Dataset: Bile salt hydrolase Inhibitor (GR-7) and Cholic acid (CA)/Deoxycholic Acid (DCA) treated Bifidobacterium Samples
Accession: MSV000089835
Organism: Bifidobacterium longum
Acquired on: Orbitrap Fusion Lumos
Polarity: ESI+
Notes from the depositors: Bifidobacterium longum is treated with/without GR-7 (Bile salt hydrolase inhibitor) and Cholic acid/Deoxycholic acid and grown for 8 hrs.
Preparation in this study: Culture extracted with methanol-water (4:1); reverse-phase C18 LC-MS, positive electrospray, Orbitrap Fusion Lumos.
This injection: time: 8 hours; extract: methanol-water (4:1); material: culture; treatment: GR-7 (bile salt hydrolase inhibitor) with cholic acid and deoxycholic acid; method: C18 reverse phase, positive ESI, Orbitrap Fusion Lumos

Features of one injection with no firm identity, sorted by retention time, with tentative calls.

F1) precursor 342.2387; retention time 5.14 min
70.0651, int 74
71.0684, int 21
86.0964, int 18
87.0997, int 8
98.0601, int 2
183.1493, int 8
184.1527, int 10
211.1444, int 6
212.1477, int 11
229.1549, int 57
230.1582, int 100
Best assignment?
The ion is C17H32N3O4+.
Peak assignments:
- 229.1549 C11H21N2O3+
- 211.1444 C11H19N2O2+
- 183.1493 C10H19N2O+
- 86.0964 C5H12N+
- 70.0651 C4H8N+

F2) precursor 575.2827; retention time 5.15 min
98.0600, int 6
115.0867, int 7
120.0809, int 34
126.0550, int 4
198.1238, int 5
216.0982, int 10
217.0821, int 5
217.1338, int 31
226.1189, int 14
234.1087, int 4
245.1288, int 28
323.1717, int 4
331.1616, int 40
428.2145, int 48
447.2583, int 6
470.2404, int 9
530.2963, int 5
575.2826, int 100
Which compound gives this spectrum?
[M+H]+ of C27H38N6O8; probably NC(=O)CCC(NC(=O)C1CCCN1C(=O)C1CCCN1C(=O)C(N)Cc1ccccc1)C(=O)NC(CO)C(=O)O or a near isomer.
Peak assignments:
- 575.2826 precursor
- 470.2404 C24H32N5O5+
- 428.2145 C18H30N5O7+
- 331.1616 C13H23N4O6+
- 323.1717 C15H23N4O4+
- 245.1288 C14H17N2O2+
- 234.1087 C8H16N3O5+
- 226.1189 C10H16N3O3+
- 217.1338 C13H17N2O+
- 216.0982 C8H14N3O4+
- 198.1238 C9H16N3O2+
- 126.0550 C6H8NO2+
- 120.0809 C8H10N+
- 115.0867 C5H11N2O+
- 98.0600 C5H8NO+
Ranked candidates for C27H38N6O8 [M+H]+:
- NC(=O)CCC(NC(=O)C1CCCN1C(=O)C1CCCN1C(=O)C(N)Cc1ccccc1)C(=O)NC(CO)C(=O)O (0.78)
- none of these (0.22)

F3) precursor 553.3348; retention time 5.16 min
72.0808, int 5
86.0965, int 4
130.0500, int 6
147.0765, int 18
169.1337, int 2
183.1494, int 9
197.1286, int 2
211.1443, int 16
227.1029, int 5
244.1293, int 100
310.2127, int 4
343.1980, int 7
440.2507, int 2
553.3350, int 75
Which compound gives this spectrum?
Tentatively CC(C)CC(N)C(=O)N1CCCC1C(=O)NC(C(=O)N1CCCC1C(=O)NC(CCC(N)=O)C(=O)O)C(C)C or a related isomer (C26H44N6O7, [M+H]+).
Peak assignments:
- 553.3350 precursor
- 343.1980 C15H27N4O5+
- 310.2127 C16H28N3O3+
- 244.1293 C10H18N3O4+
- 211.1443 C11H19N2O2+
- 183.1494 C10H19N2O+
- 147.0765 C5H11N2O3+
- 130.0500 C5H8NO3+
- 72.0808 C4H10N+
Ranked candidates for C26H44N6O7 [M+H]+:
- CC(C)CC(N)C(=O)N1CCCC1C(=O)NC(C(=O)N1CCCC1C(=O)NC(CCC(N)=O)C(=O)O)C(C)C (0.53)
- CCC(C)C(N)C(=O)N1CCCC1C(=O)NC(C(=O)N1CCCC1C(=O)NC(CCC(N)=O)C(=O)O)C(C)C (in silico) (0.07)
- none of these (0.40)

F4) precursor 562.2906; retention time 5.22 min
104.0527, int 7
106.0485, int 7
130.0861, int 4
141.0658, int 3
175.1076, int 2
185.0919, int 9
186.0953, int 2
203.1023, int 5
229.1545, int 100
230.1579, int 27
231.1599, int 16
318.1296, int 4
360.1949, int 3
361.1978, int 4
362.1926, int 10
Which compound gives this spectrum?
C24H44N5O8S+; most likely C24H43N5O8S as [M+H]+. No structure assigned.
Peak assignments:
- 362.1926 C15H28N3O7+
- 229.1545 C11H21N2O3+
- 203.1023 C8H15N2O4+
- 185.0919 C8H13N2O3+
- 104.0527 C4H10NS+

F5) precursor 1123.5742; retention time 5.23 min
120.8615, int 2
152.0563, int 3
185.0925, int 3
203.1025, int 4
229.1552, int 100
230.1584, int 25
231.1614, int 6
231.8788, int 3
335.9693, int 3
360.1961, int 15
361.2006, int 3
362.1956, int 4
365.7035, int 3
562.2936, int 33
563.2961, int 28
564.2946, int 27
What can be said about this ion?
Best ion formula, uncertain: C48H87N10O16S2+. This scan alone may not settle the call.
Peak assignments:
- 229.1552 C11H21N2O3+

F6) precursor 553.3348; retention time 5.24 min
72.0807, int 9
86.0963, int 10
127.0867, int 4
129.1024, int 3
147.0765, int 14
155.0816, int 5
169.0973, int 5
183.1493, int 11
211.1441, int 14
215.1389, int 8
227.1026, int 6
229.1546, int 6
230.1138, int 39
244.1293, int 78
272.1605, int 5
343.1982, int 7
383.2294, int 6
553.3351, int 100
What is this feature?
C26H45N6O7+; most likely C26H44N6O7 as [M+H]+. No structure assigned. This scan alone may not settle the call.
Peak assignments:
- 553.3351 precursor
- 383.2294 C18H31N4O5+
- 343.1982 C15H27N4O5+
- 272.1605 C12H22N3O4+
- 244.1293 C10H18N3O4+
- 230.1138 C9H16N3O4+
- 229.1546 C11H21N2O3+
- 227.1026 C10H15N2O4+
- 215.1389 C10H19N2O3+
- 211.1441 C11H19N2O2+
- 183.1493 C10H19N2O+
- 169.0973 C8H13N2O2+
- 155.0816 C7H11N2O2+
- 147.0765 C5H11N2O3+
- 129.1024 C6H13N2O+
- 127.0867 C6H11N2O+
- 86.0963 C5H12N+
- 72.0807 C4H10N+

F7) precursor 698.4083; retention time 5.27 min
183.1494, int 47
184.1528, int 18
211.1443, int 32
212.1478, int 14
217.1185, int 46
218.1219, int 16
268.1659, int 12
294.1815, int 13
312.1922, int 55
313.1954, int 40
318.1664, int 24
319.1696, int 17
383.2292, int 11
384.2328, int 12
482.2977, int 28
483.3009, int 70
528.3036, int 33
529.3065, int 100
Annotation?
C32H56N7O10+; most likely C32H55N7O10 as [M+H]+. No structure assigned. This scan alone may not settle the call.
Peak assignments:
- 482.2977 C23H40N5O6+
- 383.2292 C18H31N4O5+
- 319.1696 C22H23O2+
- 313.1954 C24H25+
- 294.1815 C15H24N3O3+
- 268.1659 C13H22N3O3+
- 211.1443 C11H19N2O2+
- 183.1494 C10H19N2O+

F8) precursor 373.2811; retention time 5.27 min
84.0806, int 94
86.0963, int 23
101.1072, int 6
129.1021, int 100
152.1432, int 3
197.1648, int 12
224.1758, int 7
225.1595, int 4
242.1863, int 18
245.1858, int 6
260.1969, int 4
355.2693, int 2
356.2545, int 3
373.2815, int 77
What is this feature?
Tentatively Leu-Lys-Leu, CC(C)CC(N)C(=O)NC(CCCCN)C(=O)NC(CC(C)C)C(=O)O or a related isomer (C18H36N4O4, [M+H]+). Likely class: Polypeptides.
Peak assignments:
- 373.2815 precursor
- 260.1969 C12H26N3O3+
- 245.1858 C12H25N2O3+
- 242.1863 C12H24N3O2+
- 224.1758 C12H22N3O+
- 197.1648 C11H21N2O+
- 129.1021 C6H13N2O+
- 101.1072 C5H13N2+
- 86.0963 C5H12N+
- 84.0806 C5H10N+

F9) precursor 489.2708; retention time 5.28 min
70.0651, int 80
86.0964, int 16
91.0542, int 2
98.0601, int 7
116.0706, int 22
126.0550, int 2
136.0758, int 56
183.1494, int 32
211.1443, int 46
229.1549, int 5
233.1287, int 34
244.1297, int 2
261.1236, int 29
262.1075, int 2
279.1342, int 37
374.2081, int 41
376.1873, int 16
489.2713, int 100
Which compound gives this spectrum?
Tentatively CC(C)CC(N)C(=O)N1CCCC1C(=O)NC(Cc1ccc(O)cc1)C(=O)N1CCCC1C(=O)O or a related isomer (C25H36N4O6, [M+H]+). Likely class: Polypeptides.
Peak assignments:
- 489.2713 precursor
- 376.1873 C19H26N3O5+
- 374.2081 C20H28N3O4+
- 279.1342 C14H19N2O4+
- 261.1236 C14H17N2O3+
- 233.1287 C13H17N2O2+
- 229.1549 C11H21N2O3+
- 211.1443 C11H19N2O2+
- 183.1494 C10H19N2O+
- 136.0758 C8H10NO+
- 116.0706 C5H10NO2+
- 98.0601 C5H8NO+
- 86.0964 C5H12N+
- 70.0651 C4H8N+
Ranked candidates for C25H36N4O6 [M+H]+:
- CC(C)CC(N)C(=O)N1CCCC1C(=O)NC(Cc1ccc(O)cc1)C(=O)N1CCCC1C(=O)O (0.67)
- CCC(C)C(N)C(=O)N1CCCC1C(=O)NC(Cc1ccc(O)cc1)C(=O)N1CCCC1C(=O)O (in silico) (0.04)
- none of these (0.29)

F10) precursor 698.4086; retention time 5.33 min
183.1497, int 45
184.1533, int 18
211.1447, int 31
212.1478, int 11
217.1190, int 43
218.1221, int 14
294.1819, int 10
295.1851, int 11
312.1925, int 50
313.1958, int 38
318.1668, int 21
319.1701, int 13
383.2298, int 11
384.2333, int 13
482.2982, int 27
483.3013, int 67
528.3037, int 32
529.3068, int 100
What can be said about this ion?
C32H56N7O10+; most likely C32H55N7O10 as [M+H]+. No structure assigned. This scan alone may not settle the call.
Peak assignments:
- 483.3013 C20H43N4O9+
- 384.2333 C15H34N3O8+
- 318.1668 C14H20N7O2+
- 294.1819 C15H24N3O3+
- 211.1447 C11H19N2O2+
- 183.1497 C10H19N2O+

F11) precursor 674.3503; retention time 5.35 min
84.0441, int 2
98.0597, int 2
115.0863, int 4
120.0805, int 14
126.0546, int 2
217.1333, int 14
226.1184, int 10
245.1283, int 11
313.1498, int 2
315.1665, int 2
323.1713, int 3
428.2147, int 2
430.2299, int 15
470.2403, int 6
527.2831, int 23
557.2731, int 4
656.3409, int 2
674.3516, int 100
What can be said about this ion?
[M+H]+ of C32H47N7O9; probably CC(C)C(NC(=O)C(CO)NC(=O)C(CCC(N)=O)NC(=O)C1CCCN1C(=O)C1CCCN1C(=O)C(N)Cc1ccccc1)C(=O)O or a near isomer. Likely class: Polypeptides.
Peak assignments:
- 674.3516 precursor
- 656.3409 C32H46N7O8+ (H2O lost)
- 527.2831 C23H39N6O8+
- 470.2403 C24H32N5O5+
- 430.2299 C18H32N5O7+
- 428.2147 C18H30N5O7+
- 323.1713 C15H23N4O4+
- 315.1665 C13H23N4O5+
- 245.1283 C14H17N2O2+
- 226.1184 C10H16N3O3+
- 217.1333 C13H17N2O+
- 126.0546 C6H8NO2+
- 120.0805 C8H10N+
- 115.0863 C5H11N2O+
- 98.0597 C5H8NO+
- 84.0441 C4H6NO+
Ranked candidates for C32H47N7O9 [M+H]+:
- CC(C)C(NC(=O)C(CO)NC(=O)C(CCC(N)=O)NC(=O)C1CCCN1C(=O)C1CCCN1C(=O)C(N)Cc1ccccc1)C(=O)O (0.74)
- none of these (0.26)

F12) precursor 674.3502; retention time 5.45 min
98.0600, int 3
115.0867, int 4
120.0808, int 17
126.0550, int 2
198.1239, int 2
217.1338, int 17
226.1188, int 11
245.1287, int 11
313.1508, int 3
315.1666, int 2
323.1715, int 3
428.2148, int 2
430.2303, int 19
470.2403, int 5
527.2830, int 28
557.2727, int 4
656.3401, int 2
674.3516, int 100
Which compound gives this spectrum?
[M+H]+ of C32H47N7O9; probably CC(C)C(NC(=O)C(CO)NC(=O)C(CCC(N)=O)NC(=O)C1CCCN1C(=O)C1CCCN1C(=O)C(N)Cc1ccccc1)C(=O)O or a near isomer. Likely class: Polypeptides.
Peak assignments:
- 674.3516 precursor
- 656.3401 C32H46N7O8+ (H2O lost)
- 527.2830 C23H39N6O8+
- 470.2403 C24H32N5O5+
- 430.2303 C18H32N5O7+
- 323.1715 C15H23N4O4+
- 315.1666 C13H23N4O5+
- 313.1508 C13H21N4O5+
- 245.1287 C14H17N2O2+
- 226.1188 C10H16N3O3+
- 217.1338 C13H17N2O+
- 198.1239 C9H16N3O2+
- 126.0550 C6H8NO2+
- 120.0808 C8H10N+
- 115.0867 C5H11N2O+
- 98.0600 C5H8NO+
Ranked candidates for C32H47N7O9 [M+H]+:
- CC(C)C(NC(=O)C(CO)NC(=O)C(CCC(N)=O)NC(=O)C1CCCN1C(=O)C1CCCN1C(=O)C(N)Cc1ccccc1)C(=O)O (0.75)
- none of these (0.25)

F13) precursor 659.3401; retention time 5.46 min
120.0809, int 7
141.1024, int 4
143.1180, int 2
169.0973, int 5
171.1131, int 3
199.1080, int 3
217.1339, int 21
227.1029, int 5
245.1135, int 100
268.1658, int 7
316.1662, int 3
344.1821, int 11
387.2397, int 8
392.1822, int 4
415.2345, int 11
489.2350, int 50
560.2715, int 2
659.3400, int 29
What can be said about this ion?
[M+H]+ of C32H46N6O9; probably CC(NC(=O)C(N)C(C)C)C(=O)N1CCCC1C(=O)NC(Cc1ccccc1)C(=O)N1CCCC1C(=O)NC(CCC(=O)O)C(=O)O or a near isomer.
Peak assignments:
- 659.3400 precursor
- 489.2350 C24H33N4O7+
- 415.2345 C22H31N4O4+
- 392.1822 C19H26N3O6+
- 387.2397 C21H31N4O3+
- 344.1821 C15H26N3O6+
- 268.1658 C13H22N3O3+
- 217.1339 C13H17N2O+
- 169.0973 C8H13N2O2+
- 141.1024 C7H13N2O+
- 120.0809 C8H10N+
Ranked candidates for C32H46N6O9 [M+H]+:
- CC(NC(=O)C(N)C(C)C)C(=O)N1CCCC1C(=O)NC(Cc1ccccc1)C(=O)N1CCCC1C(=O)NC(CCC(=O)O)C(=O)O (0.78)
- none of these (0.22)

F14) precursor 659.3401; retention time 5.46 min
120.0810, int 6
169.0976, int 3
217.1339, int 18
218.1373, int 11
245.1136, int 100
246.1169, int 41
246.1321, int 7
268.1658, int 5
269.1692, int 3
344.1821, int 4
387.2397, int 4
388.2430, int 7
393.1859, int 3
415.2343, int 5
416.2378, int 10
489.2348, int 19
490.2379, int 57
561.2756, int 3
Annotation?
[M+H]+ of C32H46N6O9; probably CC(NC(=O)C(N)C(C)C)C(=O)N1CCCC1C(=O)NC(Cc1ccccc1)C(=O)N1CCCC1C(=O)NC(CCC(=O)O)C(=O)O or a near isomer. Likely class: Carboxylic acids and derivatives.
Peak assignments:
- 490.2379 C19H34N6O9+•
- 489.2348 C24H33N4O7+
- 415.2343 C22H31N4O4+
- 268.1658 C13H22N3O3+
- 217.1339 C13H17N2O+
- 120.0810 C8H10N+
Ranked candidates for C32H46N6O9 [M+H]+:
- CC(NC(=O)C(N)C(C)C)C(=O)N1CCCC1C(=O)NC(Cc1ccccc1)C(=O)N1CCCC1C(=O)NC(CCC(=O)O)C(=O)O (0.78)
- none of these (0.22)

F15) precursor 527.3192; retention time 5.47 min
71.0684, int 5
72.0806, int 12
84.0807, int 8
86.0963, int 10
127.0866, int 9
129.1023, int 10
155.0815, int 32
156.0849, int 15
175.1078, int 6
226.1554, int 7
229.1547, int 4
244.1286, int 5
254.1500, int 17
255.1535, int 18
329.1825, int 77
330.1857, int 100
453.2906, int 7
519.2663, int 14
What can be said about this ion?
C24H43N6O7+; most likely C24H42N6O7 as [M+H]+. No structure assigned. This scan alone may not settle the call.
Peak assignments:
- 329.1825 C14H25N4O5+
- 254.1500 C12H20N3O3+
- 244.1286 C10H18N3O4+
- 226.1554 C11H20N3O2+
- 175.1078 C7H15N2O3+
- 155.0815 C7H11N2O2+
- 129.1023 C6H13N2O+
- 127.0866 C6H11N2O+
- 86.0963 C5H12N+
- 84.0807 C5H10N+
- 72.0806 C4H10N+
Ranked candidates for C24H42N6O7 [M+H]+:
- CC(C)C(N)C(=O)NC(C(=O)N1CCCC1C(=O)NCC(=O)NC(C(=O)NCC(=O)O)C(C)C)C(C)C (in silico) (0.20)
- none of these (0.80)
